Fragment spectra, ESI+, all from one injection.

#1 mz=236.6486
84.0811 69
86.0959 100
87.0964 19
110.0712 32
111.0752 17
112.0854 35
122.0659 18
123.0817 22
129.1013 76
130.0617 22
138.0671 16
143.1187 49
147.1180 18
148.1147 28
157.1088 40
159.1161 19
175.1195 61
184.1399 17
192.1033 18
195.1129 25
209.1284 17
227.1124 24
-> Unknown. Retention 1.2 min.

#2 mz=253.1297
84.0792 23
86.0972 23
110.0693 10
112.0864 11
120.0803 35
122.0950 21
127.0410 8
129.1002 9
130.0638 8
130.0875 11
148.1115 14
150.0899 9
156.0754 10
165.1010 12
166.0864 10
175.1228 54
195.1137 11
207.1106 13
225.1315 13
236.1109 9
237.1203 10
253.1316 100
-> C11H17N4O3+; most likely C11H16N4O3 as [M+H]+. No structure assigned. Retention 1.2 min.

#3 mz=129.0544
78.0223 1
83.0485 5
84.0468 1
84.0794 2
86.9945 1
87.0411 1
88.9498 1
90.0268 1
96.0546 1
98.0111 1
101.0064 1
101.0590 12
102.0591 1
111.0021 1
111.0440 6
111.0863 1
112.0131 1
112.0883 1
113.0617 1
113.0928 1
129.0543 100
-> Precursor loses H2O to 111.0440, CO to 101.0590, CH2O2 to 83.0485. Retention 1.3 min.

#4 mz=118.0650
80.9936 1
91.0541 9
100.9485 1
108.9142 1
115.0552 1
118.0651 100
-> The ion is C8H8N+. A better scan would help confirm this. Retention 1.3 min.
Assigned peaks: 91.0541: C7H7+ loss of HCN | 118.0651: precursor

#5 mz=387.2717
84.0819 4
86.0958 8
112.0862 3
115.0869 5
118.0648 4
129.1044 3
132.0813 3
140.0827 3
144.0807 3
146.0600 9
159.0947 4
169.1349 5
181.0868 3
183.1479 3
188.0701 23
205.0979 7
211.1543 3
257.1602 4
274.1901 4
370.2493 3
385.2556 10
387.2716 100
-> C17H35N6O4+; most likely C17H34N6O4 as [M+H]+. No structure assigned. Retention 1.4 min.
Assigned peaks: 84.0819: C5H10N+ | 86.0958: C5H12N+ | 112.0862: C5H10N3+ | 115.0869: C5H11N2O+ | 118.0648: C8H8N+ | 132.0813: C9H10N+ | 140.0827: C6H10N3O+ | 144.0807: C10H10N+ | 146.0600: C9H8NO+ | 169.1349: C9H17N2O+ | 181.0868: C10H13O3+ | 188.0701: C11H10NO2+ loss of C6H25N5O2 | 205.0979: C11H13N2O2+ loss of C6H22N4O2 | 257.1602: C11H21N4O3+ loss of C6H14N2O | 387.2716: precursor

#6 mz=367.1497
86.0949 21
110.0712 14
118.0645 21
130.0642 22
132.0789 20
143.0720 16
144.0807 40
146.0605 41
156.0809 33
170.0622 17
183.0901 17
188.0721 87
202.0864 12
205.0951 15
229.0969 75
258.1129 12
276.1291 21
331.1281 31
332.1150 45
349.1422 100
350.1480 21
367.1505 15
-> [M+H]+ of C17H22N2O7; probably 1-beta-D-Glucopyranosyl-L-tryptophan, NC(Cc1cn(C2OC(CO)C(O)C(O)C2O)c2ccccc12)C(=O)O or a near isomer. Retention 1.4 min.
Chance of each structure for C17H22N2O7 [M+H]+: Tryptophan 2-C-mannoside, NC(Cc1c(C2OC(CO)C(O)C(O)C2O)[nH]c2ccccc12)C(=O)O, p=30% | 1-beta-D-Glucopyranosyl-L-tryptophan, NC(Cc1cn(C2OC(CO)C(O)C(O)C2O)c2ccccc12)C(=O)O, p=22% | O=C(O)C1Cc2c([nH]c3ccccc23)C(C(O)C(O)C(O)C(O)CO)N1, p=3% | other, p=45%
Assigned peaks: 118.0645: C8H8N+ | 144.0807: C10H10N+ | 146.0605: C9H8NO+ | 156.0809: C11H10N+ | 183.0901: C9H13NO3+• | 188.0721: C11H10NO2+ loss of C6H13NO5 | 202.0864: C12H12NO2+ loss of C5H11NO5 | 229.0969: C13H13N2O2+ loss of C4H10O5 | 258.1129: C15H16NO3+ loss of C2H7NO4 | 331.1281: C17H19N2O5+ loss of 2 H2O | 332.1150: C17H18NO6+ loss of H2O + NH3 | 349.1422: C17H21N2O6+ loss of H2O | 367.1505: precursor

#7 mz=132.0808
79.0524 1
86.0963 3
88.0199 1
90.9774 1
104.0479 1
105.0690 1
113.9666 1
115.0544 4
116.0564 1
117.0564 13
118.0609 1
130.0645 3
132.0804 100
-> The ion is C9H10N+. A better scan would help confirm this. Retention 1.4 min.

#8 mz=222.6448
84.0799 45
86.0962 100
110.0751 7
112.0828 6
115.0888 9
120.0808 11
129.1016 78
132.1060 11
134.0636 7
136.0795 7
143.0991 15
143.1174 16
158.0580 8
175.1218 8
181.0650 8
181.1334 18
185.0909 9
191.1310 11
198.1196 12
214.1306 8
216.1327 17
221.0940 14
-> No annotation. Retention 1.4 min.

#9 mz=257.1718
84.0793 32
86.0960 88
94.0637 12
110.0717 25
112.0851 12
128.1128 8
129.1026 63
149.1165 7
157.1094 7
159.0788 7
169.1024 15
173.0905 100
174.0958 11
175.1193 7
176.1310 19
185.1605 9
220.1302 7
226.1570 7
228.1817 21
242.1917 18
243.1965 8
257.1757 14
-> Small ions: 149.1165 C7H17O3+, 86.0960 C5H12N+. Retention 1.4 min.

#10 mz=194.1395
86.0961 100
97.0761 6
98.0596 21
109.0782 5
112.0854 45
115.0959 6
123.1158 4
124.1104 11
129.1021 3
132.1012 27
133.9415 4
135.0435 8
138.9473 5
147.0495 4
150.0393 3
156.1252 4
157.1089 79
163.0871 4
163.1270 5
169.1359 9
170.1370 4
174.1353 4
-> Best ion formula, uncertain: C8H20NO4+. A better scan would help confirm this. Retention 1.4 min.
Assigned peaks: 86.0961: C5H12N+ loss of C3H8O4 | 98.0596: C5H8NO+ loss of C3H12O3 | 132.1012: C6H14NO2+ loss of C2H6O2

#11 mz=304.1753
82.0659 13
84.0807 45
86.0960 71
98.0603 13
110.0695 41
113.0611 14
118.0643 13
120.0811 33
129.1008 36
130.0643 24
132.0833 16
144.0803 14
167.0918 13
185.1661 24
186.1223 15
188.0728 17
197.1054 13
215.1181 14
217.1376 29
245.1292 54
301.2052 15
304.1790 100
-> Best ion formula, uncertain: C15H22N5O2+. A better scan would help confirm this. Retention 1.5 min.

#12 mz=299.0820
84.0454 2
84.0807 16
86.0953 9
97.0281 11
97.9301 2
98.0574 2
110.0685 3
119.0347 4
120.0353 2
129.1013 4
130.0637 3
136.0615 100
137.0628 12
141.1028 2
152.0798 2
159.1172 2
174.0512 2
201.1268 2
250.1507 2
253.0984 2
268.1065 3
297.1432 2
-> Best ion formula, uncertain: C11H15N4O4S+. The call may need more than this one scan. Retention 1.5 min.
Chance of each structure for C11H14N4O4S [M+H]+: 5'-Methylthioinosine, CSCC1OC(n2cnc3c(=O)[nH]cnc32)C(O)C1O, p=37% | CSC1OC(Cn2cnc3c(=O)[nH]cnc32)C(O)C1O, p=3% | other, p=60%
Assigned peaks: 84.0807: C5H10N+ | 97.0281: C5H5O2+ | 136.0615: C4H10NO4+ loss of C7H5N3S

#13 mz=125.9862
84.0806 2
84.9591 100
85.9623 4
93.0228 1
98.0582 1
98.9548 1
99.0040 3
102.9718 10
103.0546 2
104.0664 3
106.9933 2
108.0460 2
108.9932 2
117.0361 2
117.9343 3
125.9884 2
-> Probably not a sample metabolite as such: calcium adduct ion, CaC3H4NO2+. Retention 1.5 min.

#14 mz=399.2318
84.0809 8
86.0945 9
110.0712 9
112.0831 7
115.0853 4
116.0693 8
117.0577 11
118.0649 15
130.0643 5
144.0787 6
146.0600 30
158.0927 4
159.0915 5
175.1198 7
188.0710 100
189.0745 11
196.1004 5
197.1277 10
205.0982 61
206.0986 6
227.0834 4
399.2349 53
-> Small ions: 118.0649 C8H8N+, 110.0712 C5H8N3+, 84.0809 C5H10N+. Retention 1.5 min.

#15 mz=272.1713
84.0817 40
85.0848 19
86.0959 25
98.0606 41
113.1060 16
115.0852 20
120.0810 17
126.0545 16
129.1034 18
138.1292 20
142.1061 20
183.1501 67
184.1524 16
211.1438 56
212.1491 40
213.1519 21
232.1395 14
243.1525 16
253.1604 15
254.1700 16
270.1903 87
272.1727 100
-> Precursor loses C2H4O2 to 212.1491. Small ions: 129.1034 C6H13N2O+, 86.0959 C5H12N+. Retention 1.5 min.

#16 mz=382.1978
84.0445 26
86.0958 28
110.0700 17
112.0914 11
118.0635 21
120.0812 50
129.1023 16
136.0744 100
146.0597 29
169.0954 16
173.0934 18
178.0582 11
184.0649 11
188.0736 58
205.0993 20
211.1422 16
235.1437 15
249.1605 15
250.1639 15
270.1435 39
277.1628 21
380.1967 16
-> Best ion formula, uncertain: C18H28N3O6+. A better scan would help confirm this. Retention 1.6 min.

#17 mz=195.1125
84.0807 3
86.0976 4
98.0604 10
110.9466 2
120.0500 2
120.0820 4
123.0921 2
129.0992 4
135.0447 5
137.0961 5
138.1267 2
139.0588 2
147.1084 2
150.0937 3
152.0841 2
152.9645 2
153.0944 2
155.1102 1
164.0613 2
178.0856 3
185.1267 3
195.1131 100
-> Best ion formula, uncertain: C10H15N2O2+. Retention 1.6 min.

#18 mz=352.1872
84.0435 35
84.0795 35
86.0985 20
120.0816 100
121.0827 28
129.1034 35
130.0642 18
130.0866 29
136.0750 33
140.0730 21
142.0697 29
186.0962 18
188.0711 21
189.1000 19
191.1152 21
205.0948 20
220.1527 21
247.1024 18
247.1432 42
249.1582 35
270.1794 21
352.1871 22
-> C17H26N3O5+; most likely C17H25N3O5 as [M+H]+. No structure assigned. Retention 1.6 min.
Chance of each structure for C17H25N3O5 [M+H]+: Phe-Ser-Val, CC(C)C(NC(=O)C(CO)NC(=O)C(N)Cc1ccccc1)C(=O)O, p=14% | Tyr-Ile-Gly, CCC(C)C(NC(=O)C(N)Cc1ccc(O)cc1)C(=O)NCC(=O)O, p=5% | Phe-Val-Ser, CC(C)C(NC(=O)C(N)Cc1ccccc1)C(=O)NC(CO)C(=O)O, p=5% | other, p=76%
Assigned peaks: 120.0816: C8H10N+ | 129.1034: C6H13N2O+ | 130.0866: C6H12NO2+ | 136.0750: C8H10NO+ | 188.0711: C11H10NO2+ loss of C6H16N2O3 | 247.1432: C14H19N2O2+ loss of C3H7NO3 | 352.1871: precursor

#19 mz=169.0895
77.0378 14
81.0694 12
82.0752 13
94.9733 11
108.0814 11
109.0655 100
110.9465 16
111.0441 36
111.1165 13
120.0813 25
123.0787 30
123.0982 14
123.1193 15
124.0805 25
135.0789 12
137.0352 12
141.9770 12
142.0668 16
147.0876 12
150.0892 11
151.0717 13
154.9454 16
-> No confident match or formula. Retention 1.6 min.

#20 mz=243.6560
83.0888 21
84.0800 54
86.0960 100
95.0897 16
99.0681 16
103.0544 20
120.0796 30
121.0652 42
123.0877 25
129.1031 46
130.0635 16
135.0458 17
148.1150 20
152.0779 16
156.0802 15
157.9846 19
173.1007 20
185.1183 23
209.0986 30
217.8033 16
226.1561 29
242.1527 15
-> No annotation. Retention 1.7 min.

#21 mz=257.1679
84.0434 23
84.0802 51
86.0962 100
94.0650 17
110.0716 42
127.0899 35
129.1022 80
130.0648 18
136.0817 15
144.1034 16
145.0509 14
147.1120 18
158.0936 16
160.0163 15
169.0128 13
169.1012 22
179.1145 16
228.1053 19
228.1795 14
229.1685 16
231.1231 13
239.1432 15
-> Small ions: 94.0650 C6H8N+, 86.0962 C5H12N+, 84.0802 C5H10N+. Retention 1.7 min.

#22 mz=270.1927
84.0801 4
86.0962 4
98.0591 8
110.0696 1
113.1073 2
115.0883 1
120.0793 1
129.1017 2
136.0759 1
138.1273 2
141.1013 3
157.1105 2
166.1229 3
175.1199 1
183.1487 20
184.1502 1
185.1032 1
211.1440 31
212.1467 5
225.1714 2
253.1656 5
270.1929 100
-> [M+H]+ of C12H23N5O2; a weak lead is cyclo(L-Leu-Arg), CC(C)CC1NC(=O)C(CCCNC(=N)N)NC1=O or something close to it. Retention 1.7 min.
Chance of each structure for C12H23N5O2 [M+H]+: cyclo(L-Leu-Arg), CC(C)CC1NC(=O)C(CCCNC(=N)N)NC1=O, p=44% | CCC(C)C1NC(=O)C(CCCNC(=N)N)NC1=O (in silico), p=7% | other, p=49%
Assigned peaks: 84.0801: C5H10N+ loss of C7H14N4O2 | 86.0962: C5H12N+ loss of C7H12N4O2 | 113.1073: C6H13N2+ loss of C6H11N3O2 | 129.1017: C6H13N2O+ loss of C6H11N3O | 136.0759: C8H10NO+ loss of C4H14N4O | 138.1273: C9H16N+ loss of C3H8N4O2 | 166.1229: C10H16NO+ loss of C2H8N4O | 175.1199: C6H15N4O2+ loss of C6H9N | 183.1487: C10H19N2O+ loss of C2H5N3O | 211.1440: C11H19N2O2+ loss of CH5N3 | 225.1714: C11H21N4O+ loss of CH3NO | 253.1656: C12H21N4O2+ loss of NH3 | 270.1929: precursor

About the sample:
Species: Eggerthella lenta
Acquired on: maXis
Preparation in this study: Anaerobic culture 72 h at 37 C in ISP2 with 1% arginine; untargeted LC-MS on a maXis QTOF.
Method: maXis
Time: 72 h
Medium: ISP2 with 1% arginine
Setting: anaerobic, 37 C
Strain: 1356FAA
Study: UCSF E lenta cultures of 30 isolates
